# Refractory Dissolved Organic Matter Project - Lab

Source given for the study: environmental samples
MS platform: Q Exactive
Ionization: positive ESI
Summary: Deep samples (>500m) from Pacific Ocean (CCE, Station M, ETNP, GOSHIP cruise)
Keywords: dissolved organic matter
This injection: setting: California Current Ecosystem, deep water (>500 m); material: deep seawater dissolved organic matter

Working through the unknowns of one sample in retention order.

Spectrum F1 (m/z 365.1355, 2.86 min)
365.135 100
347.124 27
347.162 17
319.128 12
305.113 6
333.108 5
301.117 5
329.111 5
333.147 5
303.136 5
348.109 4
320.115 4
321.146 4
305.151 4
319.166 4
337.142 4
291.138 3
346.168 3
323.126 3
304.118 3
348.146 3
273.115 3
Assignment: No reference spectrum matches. Formula: undetermined. Losses from the precursor: H2O to 347.124, CH4O to 333.108, CH2O2 to 319.128, C2H4O2 to 305.113.

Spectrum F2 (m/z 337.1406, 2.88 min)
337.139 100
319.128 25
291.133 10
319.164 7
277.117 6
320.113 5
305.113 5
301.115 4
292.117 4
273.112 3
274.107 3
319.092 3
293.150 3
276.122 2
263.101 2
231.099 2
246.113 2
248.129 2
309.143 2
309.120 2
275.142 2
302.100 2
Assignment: Tentative composition C16H26KO5+. This ion alone may not settle the call.

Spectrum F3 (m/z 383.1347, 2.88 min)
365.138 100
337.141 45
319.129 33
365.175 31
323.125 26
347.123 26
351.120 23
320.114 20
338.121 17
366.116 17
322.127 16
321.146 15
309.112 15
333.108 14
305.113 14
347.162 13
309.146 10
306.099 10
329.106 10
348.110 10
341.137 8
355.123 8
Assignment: Likely metal adduct ion. (p = 0.51)

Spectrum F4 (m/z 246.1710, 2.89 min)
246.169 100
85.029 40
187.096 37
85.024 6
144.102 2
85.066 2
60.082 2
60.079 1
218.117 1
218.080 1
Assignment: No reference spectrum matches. Formula: undetermined. Losses from the precursor: C3H9N to 187.096. Fragments with one fitting formula: 144.102 C7H14NO2+.

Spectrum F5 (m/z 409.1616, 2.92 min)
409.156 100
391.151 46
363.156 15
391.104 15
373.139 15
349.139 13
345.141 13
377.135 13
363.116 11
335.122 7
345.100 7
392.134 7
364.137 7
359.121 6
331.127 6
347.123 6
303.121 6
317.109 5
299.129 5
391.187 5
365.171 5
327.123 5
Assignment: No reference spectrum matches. Formula: undetermined. Losses from the precursor: H2O to 391.151, 2 H2O to 373.139, CH2O2 to 363.156, C2H4O2 to 349.139.

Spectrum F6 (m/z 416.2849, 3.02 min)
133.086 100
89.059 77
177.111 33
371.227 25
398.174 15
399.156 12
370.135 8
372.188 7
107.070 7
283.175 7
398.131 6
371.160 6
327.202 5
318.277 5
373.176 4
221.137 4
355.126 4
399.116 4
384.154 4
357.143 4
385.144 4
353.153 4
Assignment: Fragment formulas: 177.111 C8H17O4+, 133.086 C6H13O3+, 107.070 C4H11O3+, 89.059 C4H9O2+. Ion C18H42NO9+, likely [M+NH4]+ of C18H38O9; structure open. Class: Organooxygen compounds. (p = 0.79).
Structure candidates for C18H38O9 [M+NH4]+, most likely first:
- 3,6,9,12,15,18,21,24-octaoxahexacosan-1-ol, CCOCCOCCOCCOCCOCCOCCOCCOCCO: 41%
- none of these: 59%

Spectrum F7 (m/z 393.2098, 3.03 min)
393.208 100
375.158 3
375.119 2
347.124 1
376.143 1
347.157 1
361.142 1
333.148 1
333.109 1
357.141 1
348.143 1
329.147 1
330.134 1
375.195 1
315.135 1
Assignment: Tentative composition C16H34NaO9+. This ion alone may not settle the call.

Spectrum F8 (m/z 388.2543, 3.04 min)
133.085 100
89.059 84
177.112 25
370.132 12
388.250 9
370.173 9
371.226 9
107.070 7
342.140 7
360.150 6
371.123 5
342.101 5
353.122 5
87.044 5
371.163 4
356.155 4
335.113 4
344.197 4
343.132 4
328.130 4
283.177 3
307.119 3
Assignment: Assigned ions: 371.226 C16H35O9+, 177.112 C8H17O4+, 133.085 C6H13O3+, 107.070 C4H11O3+, 89.059 C4H9O2+, 87.044 C4H7O2+. [M+NH4]+ of C16H34O9, probably Octaethylene glycol, OCCOCCOCCOCCOCCOCCOCCOCCO. (p = 0.83).
Structure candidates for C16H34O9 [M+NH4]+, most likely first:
- Octaethylene glycol, OCCOCCOCCOCCOCCOCCOCCOCCO: 83%
- none of these: 17%

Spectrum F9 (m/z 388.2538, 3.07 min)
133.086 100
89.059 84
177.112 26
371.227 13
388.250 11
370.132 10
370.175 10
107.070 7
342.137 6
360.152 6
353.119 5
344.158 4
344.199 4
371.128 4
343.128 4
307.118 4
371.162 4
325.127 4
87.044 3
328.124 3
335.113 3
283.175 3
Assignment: Main product ions: 177.112 C8H17O4+, 133.086 C6H13O3+, 89.059 C4H9O2+. [M+NH4]+ of C16H34O9, probably Octaethylene glycol, OCCOCCOCCOCCOCCOCCOCCOCCO. (p = 0.82).
Structure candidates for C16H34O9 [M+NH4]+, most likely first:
- Octaethylene glycol, OCCOCCOCCOCCOCCOCCOCCOCCO: 82%
- none of these: 18%

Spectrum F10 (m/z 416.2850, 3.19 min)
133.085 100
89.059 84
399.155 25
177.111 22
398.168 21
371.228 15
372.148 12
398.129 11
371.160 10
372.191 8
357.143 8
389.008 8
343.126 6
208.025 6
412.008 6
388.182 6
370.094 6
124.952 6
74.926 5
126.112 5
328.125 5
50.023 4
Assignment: Peaks explained: 177.111 C8H17O4+, 133.085 C6H13O3+, 89.059 C4H9O2+. Tentative composition C18H42NO9+. (p = 0.70).
Structure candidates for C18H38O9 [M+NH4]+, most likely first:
- 3,6,9,12,15,18,21,24-octaoxahexacosan-1-ol, CCOCCOCCOCCOCCOCCOCCOCCOCCO: 30%
- none of these: 70%

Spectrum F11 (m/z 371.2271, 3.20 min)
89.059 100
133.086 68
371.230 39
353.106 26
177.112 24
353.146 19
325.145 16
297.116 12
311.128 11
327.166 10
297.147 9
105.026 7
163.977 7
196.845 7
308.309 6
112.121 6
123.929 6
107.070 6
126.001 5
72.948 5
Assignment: [M+H]+ of C16H34O9; a weak lead is Octaethylene glycol, OCCOCCOCCOCCOCCOCCOCCOCCO or something close to it. This ion alone may not settle the call. (p = 0.52)

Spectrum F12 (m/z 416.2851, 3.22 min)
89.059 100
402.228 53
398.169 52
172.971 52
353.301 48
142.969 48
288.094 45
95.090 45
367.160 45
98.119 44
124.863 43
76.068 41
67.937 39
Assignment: Tentative composition C18H42NO9+. This scan alone may not settle the call.

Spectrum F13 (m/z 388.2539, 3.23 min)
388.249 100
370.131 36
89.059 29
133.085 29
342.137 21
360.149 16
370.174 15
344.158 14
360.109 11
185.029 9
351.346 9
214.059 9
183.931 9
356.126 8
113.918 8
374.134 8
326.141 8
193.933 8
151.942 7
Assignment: Tentative composition C16H38NO9+. This scan alone may not settle the call.

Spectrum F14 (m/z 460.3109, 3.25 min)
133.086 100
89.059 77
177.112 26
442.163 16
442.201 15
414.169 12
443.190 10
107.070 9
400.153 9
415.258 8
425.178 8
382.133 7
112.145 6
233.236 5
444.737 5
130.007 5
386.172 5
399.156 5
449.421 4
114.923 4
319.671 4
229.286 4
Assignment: Fragment formulas: 177.112 C8H17O4+, 133.086 C6H13O3+, 89.059 C4H9O2+. Ion C20H46NO10+, likely [M+NH4]+ of C20H42O10; structure open. Class: Organooxygen compounds. (p = 0.85).
Structure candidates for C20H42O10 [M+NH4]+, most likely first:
- PEG-10EO, CCOCCOCCOCCOCCOCCOCCOCCOCCOCCO: 19%
- OCCOCCOCCOCCOCCCCOCCOCCOCCOCCO: 5%
- OCCOCCOCCOCCCCOCCOCCOCCOCCOCCO (in silico): 4%
- none of these: 72%

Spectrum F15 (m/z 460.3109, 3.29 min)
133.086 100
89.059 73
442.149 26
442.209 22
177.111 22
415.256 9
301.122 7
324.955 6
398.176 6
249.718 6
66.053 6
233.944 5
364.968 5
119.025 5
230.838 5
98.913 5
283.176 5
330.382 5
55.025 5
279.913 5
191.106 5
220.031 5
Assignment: Fragment formulas: 177.111 C8H17O4+, 133.086 C6H13O3+, 89.059 C4H9O2+. Ion C20H46NO10+, likely [M+NH4]+ of C20H42O10; structure open. Class: Organooxygen compounds. (p = 0.85).
Structure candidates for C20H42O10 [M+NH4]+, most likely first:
- PEG-10EO, CCOCCOCCOCCOCCOCCOCCOCCOCCOCCO: 19%
- OCCOCCOCCOCCOCCCCOCCOCCOCCOCCO: 5%
- OCCOCCOCCOCCCCOCCOCCOCCOCCOCCO (in silico): 4%
- none of these: 72%
